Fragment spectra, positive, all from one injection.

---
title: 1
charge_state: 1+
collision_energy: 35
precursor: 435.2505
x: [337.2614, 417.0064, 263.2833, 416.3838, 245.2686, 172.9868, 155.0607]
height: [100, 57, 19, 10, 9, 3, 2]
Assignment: Ion formula probably C21H40O7P+. This scan alone may not settle the call. RT 2074 s.

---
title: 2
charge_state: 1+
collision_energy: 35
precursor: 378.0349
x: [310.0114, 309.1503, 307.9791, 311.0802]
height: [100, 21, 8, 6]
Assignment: Reads as inorganic or metal-containing ion. This scan alone may not settle the call. RT 2074 s.

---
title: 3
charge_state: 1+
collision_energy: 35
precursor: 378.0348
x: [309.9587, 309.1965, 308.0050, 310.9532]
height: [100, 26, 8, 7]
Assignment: Reads as inorganic or metal-containing ion. RT 2076 s.

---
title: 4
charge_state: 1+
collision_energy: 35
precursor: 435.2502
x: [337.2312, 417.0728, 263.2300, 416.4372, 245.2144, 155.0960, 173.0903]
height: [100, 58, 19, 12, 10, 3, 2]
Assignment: Likely the lipid LPA 18:2 (C21H39O7P, [M+H]+). This scan alone may not settle the call. RT 2076 s.

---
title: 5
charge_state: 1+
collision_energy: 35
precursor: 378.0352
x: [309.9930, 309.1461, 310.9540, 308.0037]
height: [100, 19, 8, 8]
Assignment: Reads as inorganic or metal-containing ion. This scan alone may not settle the call. RT 2078 s.

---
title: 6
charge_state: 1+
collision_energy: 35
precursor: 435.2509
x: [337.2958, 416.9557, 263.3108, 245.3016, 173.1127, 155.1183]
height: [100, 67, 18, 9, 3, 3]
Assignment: Ion formula probably C21H40O7P+. This scan alone may not settle the call. Much of the strong signal is not assigned to this ion. RT 2078 s.

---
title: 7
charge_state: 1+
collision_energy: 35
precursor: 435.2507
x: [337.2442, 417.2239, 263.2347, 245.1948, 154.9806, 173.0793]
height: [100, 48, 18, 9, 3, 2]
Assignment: Ion formula probably C21H40O7P+. This scan alone may not settle the call. Much of the strong signal is not assigned to this ion. RT 2080 s.

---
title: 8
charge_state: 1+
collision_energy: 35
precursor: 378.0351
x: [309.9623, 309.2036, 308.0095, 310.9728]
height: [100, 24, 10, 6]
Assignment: Reads as inorganic or metal-containing ion. RT 2080 s.

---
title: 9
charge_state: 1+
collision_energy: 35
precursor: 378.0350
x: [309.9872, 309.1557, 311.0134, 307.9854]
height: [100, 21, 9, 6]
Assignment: Reads as inorganic or metal-containing ion. This scan alone may not settle the call. RT 2081 s.

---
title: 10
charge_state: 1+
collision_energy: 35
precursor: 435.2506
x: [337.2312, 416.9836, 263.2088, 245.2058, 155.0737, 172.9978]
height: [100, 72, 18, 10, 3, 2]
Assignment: A weak lead: LPA 18:2, C21H39O7P, [M+H]+. This scan alone may not settle the call. RT 2082 s.

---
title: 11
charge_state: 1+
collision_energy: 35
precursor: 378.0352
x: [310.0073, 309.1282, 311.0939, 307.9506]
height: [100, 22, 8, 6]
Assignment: Reads as inorganic or metal-containing ion. This scan alone may not settle the call. RT 2083 s.

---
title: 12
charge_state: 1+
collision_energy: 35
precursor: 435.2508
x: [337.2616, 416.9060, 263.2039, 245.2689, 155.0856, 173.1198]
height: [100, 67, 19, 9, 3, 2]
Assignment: Ion formula probably C21H40O7P+. This scan alone may not settle the call. RT 2084 s.

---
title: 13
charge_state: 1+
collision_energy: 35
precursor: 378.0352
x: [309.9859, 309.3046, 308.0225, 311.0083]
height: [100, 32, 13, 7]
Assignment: Reads as inorganic or metal-containing ion. This scan alone may not settle the call. RT 2085 s.

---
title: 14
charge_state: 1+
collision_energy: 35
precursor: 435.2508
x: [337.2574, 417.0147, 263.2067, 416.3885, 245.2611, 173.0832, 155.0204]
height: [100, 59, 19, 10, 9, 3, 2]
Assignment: Ion formula probably C21H40O7P+. This scan alone may not settle the call. RT 2085 s.

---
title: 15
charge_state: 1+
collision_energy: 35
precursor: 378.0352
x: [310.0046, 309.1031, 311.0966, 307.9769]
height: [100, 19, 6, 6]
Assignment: Reads as inorganic or metal-containing ion. This scan alone may not settle the call. RT 2087 s.

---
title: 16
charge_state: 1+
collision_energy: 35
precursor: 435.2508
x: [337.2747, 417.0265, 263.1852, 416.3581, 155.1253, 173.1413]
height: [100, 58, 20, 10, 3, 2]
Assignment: Losses from the precursor: H3PO4 to 337.2747. Likely the lipid LPA 18:2 (C21H39O7P, [M+H]+). This scan alone may not settle the call. RT 2087 s.

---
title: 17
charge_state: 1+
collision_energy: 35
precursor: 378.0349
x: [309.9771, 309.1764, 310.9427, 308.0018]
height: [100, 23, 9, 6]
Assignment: Reads as inorganic or metal-containing ion. RT 2089 s.

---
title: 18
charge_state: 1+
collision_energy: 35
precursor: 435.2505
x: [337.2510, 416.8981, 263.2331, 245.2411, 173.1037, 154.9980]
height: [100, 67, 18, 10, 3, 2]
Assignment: Likely the lipid LPA 18:2 (C21H39O7P, [M+H]+). This scan alone may not settle the call. RT 2089 s.

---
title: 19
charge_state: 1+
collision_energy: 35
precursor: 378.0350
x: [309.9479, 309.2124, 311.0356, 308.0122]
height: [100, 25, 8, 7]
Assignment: Reads as inorganic or metal-containing ion. This scan alone may not settle the call. RT 2091 s.

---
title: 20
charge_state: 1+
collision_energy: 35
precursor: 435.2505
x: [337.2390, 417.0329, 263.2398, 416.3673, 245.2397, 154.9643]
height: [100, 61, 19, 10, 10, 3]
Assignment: Likely the lipid LPA 18:2 (C21H39O7P, [M+H]+). This scan alone may not settle the call. RT 2091 s.

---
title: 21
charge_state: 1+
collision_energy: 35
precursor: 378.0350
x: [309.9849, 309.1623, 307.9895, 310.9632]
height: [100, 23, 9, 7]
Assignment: Reads as inorganic or metal-containing ion. RT 2093 s.

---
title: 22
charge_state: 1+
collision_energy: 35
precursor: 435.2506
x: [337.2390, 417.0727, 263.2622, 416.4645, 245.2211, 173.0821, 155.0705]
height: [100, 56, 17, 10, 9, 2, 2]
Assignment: Likely the lipid LPA 18:2 (C21H39O7P, [M+H]+). This scan alone may not settle the call. RT 2093 s.

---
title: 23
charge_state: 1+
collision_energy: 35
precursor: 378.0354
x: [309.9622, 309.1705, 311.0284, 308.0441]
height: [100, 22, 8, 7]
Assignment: Reads as inorganic or metal-containing ion. This scan alone may not settle the call. RT 2095 s.

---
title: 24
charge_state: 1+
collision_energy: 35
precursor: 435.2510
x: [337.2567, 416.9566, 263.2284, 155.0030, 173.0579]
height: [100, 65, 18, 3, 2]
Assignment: Ion formula probably C21H40O7P+. This scan alone may not settle the call. RT 2095 s.

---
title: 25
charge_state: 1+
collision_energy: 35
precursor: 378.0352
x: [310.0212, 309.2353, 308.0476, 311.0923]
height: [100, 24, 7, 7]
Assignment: Reads as inorganic or metal-containing ion. This scan alone may not settle the call. RT 2096 s.

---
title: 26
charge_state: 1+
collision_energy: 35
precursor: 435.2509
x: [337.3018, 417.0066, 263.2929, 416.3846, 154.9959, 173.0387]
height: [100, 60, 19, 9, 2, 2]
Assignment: Ion formula probably C21H40O7P+. This scan alone may not settle the call. Much of the strong signal is not assigned to this ion. RT 2097 s.

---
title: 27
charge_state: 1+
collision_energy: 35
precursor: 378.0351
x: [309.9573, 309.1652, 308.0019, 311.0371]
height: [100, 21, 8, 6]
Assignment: Reads as inorganic or metal-containing ion. This scan alone may not settle the call. RT 2100 s.

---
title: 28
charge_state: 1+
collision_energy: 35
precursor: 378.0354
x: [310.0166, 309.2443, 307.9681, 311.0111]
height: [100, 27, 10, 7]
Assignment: Reads as inorganic or metal-containing ion. This scan alone may not settle the call. RT 2102 s.

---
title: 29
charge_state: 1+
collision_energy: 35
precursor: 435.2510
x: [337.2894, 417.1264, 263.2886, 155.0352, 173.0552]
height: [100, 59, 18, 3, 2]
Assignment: Ion formula probably C21H40O7P+. This scan alone may not settle the call. Much of the strong signal is not assigned to this ion. RT 2103 s.

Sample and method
Listed for the study as a whole: Jatropha curcas, blank sample
Acquired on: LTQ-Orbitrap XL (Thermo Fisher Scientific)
Sample metadata: isolate: KDRI2022_SE15_JC0004; dev stage: stage 4; organism: Jatropha curcas; tissue: fruit
Title: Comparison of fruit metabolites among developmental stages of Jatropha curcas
